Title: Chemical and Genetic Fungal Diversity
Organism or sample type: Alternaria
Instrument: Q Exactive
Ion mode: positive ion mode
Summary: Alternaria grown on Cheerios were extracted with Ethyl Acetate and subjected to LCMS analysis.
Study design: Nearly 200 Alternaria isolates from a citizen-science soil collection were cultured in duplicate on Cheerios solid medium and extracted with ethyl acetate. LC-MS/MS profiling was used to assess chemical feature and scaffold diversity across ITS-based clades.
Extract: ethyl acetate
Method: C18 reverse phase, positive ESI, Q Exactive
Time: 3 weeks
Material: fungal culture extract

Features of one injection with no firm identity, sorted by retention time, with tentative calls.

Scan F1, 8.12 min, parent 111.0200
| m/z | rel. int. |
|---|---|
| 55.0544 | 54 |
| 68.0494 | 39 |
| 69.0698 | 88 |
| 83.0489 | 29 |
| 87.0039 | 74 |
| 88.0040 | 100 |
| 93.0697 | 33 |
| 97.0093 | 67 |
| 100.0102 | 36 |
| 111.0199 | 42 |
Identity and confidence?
Not annotated.

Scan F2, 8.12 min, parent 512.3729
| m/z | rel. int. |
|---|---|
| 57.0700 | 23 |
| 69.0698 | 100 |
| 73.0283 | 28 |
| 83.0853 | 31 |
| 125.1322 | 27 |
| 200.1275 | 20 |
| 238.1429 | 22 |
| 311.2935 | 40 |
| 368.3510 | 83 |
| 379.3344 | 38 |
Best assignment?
Ion formula probably C32H50NO4+. This scan alone may not settle the call. (p = 0.76).
Chance of each structure for C32H49NO4 [M+H]+: 1-(ergostan-3beta-yl)-aspartate, CC(C)C(C)C=CC(C)C1CCC2C3=CC=C4CC(OC(=O)C(N)CC(=O)O)CCC4(C)C3CCC21C 18%; other 82%
Annotated peaks: m/z 57.0700 C4H9+; m/z 69.0698 C5H9+; m/z 73.0283 C3H5O2+; m/z 83.0853 C6H11+; m/z 125.1322 C9H17+; m/z 200.1275 C10H18NO3+; m/z 238.1429 C13H20NO3+; m/z 311.2935 C20H39O2+; m/z 379.3344 C28H43+

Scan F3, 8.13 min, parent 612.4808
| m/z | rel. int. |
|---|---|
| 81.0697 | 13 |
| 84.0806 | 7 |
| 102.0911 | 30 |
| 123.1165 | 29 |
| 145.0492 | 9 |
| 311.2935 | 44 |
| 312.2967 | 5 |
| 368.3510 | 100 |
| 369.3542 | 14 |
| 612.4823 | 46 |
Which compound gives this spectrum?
Ion formula probably C35H66NO7+. (p = 0.62).
Chance of each structure for C35H65NO7 [M+H]+: CCCCCCCCCCCCCCCCCC(=O)OCCN1C(C)(C)CC(OC(=O)CCC(=O)OCCO)CC1(C)C (in silico) 20%; other 80%
Annotated peaks: m/z 81.0697 C6H9+; m/z 84.0806 C5H10N+; m/z 102.0911 C5H12NO+; m/z 123.1165 C9H15+; m/z 145.0492 C6H9O4+; m/z 311.2935 C20H39O2+; m/z 368.3510 C23H46NO2+; m/z 612.4823 precursor

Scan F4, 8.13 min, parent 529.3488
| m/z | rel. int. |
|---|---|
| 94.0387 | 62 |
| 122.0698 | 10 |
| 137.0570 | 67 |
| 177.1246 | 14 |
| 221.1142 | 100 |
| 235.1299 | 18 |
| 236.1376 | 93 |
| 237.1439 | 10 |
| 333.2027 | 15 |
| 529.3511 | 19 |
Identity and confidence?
Ion formula probably C32H49O6+. This scan alone may not settle the call. Some main peaks are unassigned, so the spectrum may be mixed.

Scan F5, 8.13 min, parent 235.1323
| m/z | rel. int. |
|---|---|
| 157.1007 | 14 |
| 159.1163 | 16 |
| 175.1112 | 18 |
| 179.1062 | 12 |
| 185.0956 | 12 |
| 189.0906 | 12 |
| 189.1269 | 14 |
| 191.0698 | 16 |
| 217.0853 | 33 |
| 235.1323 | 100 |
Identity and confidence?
Likely formula C14H18O3 ([M+H]+, ion C14H19O3+). (p = 0.89).
Chance of each structure for C14H18O3 [M+H]+: Phomenin B, CC=C(C)C=C(C)c1cc(OC)c(C)c(=O)o1 28%; CC=C(C)C=C(C)c1oc(=O)cc(OC)c1C 14%; CCC=C(C)C=Cc1cc(OC)c(C)c(=O)o1 4%; other 54%
Annotated peaks: m/z 157.1007 C12H13+; m/z 159.1163 C12H15+; m/z 175.1112 C12H15O+; m/z 179.1062 C11H15O2+; m/z 185.0956 C13H13O+; m/z 189.0906 C12H13O2+; m/z 189.1269 C13H17O+; m/z 191.0698 C11H11O3+; m/z 235.1323 precursor

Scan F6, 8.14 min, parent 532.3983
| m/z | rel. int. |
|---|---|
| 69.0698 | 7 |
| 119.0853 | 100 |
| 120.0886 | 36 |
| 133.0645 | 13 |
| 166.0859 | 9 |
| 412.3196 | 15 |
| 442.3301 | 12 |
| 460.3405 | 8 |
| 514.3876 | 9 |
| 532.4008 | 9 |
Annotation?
Likely formula C32H53NO5 ([M+H]+, ion C32H54NO5+). (p = 0.78).
Annotated peaks: m/z 69.0698 C5H9+; m/z 119.0853 C9H11+; m/z 133.0645 C9H9O+; m/z 166.0859 C9H12NO2+; m/z 412.3196 C27H42NO2+; m/z 442.3301 C28H44NO3+; m/z 460.3405 C28H46NO4+; m/z 514.3876 C32H52NO4+; m/z 532.4008 precursor

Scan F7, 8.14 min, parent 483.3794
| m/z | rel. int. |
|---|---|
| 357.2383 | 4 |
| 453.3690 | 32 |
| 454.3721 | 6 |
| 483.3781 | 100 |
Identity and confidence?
Ion formula probably C30H52NaO3+. This scan alone may not settle the call. (p = 0.83).
Chance of each structure for C30H52O3 [M+Na]+: Protopanaxadiol, CC(C)=CCCC(C)(O)C1CCC2(C)C1C(O)CC1C3(C)CCC(O)C(C)(C)C3CCC12C 13%; other 87%
Annotated peaks: m/z 357.2383 C21H34NaO3+; m/z 453.3690 C29H50NaO2+; m/z 483.3781 precursor

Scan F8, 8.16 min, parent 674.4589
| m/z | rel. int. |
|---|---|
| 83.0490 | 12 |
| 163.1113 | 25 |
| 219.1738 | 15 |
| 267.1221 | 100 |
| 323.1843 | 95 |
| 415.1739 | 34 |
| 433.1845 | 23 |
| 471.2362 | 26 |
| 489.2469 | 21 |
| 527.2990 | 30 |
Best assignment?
[M+NH4]+ of C39H60O8, probably CC(C)(C)c1cc(CCC(=O)OCC(CO)(CO)COC(=O)CCc2cc(C(C)(C)C)c(O)c(C(C)(C)C)c2)cc(C(C)(C)C)c1O. Class: Benzene and substituted derivatives. (p = 0.76).
Chance of each structure for C39H60O8 [M+NH4]+: CC(C)(C)c1cc(CCC(=O)OCC(CO)(CO)COC(=O)CCc2cc(C(C)(C)C)c(O)c(C(C)(C)C)c2)cc(C(C)(C)C)c1O 76%; other 24%
Annotated peaks: m/z 83.0490 C5H7O+; m/z 163.1113 C11H15O+; m/z 219.1738 C15H23O+ from *Cc1cc(C(C)(C)C)c(O)c(C(C)(C)C)c1; m/z 267.1221 C14H19O5+; m/z 323.1843 C18H27O5+; m/z 433.1845 C23H29O8+; m/z 489.2469 C27H37O8+
